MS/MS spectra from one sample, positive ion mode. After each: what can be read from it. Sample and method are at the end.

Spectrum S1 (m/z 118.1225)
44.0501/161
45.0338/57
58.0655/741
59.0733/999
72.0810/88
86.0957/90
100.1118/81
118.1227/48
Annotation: Likely N,N-Diethylethanolamine, CCN(CC)CCO (C6H15NO, [M+H]+). RT = 73.7 min.
Annotated peaks: 44.0501 C2H6N+; 45.0338 C2H5O+; 58.0655 C3H8N+; 72.0810 C4H10N+; 86.0957 C5H12N+; 100.1118 C6H14N+; 118.1227 precursor
Chance of each structure for C6H15NO [M+H]+: N,N-Diethylethanolamine, CCN(CC)CCO: 0.80; other: 0.20

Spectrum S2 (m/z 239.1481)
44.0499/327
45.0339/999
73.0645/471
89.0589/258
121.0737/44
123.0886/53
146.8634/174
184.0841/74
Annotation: Ion C10H23O6+, likely [M+H]+ of C10H22O6; structure open. RT = 73.8 min.
Annotated peaks: 45.0339 C2H5O+; 73.0645 C4H9O+; 89.0589 C4H9O2+
Chance of each structure for C10H22O6 [M+H]+: pentaethylene glycol, OCCOCCOCCOCCOCCO: 0.30; other: 0.70

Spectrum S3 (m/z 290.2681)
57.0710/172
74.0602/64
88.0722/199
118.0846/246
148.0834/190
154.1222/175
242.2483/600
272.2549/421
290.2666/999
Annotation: Ion formula C16H36NO3+; adduct and structure open. A better scan would help confirm this. RT = 73.7 min

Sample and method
Sample origin: Homo sapiens
Instrument: 6545 Q-TOF LC/MS
Study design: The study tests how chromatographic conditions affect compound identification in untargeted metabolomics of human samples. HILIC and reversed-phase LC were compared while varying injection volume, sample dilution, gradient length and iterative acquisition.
Sample: dose: 2 uL injection
Title: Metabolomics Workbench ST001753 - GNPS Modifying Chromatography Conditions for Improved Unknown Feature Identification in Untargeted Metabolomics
Keywords: GNPS
MassIVE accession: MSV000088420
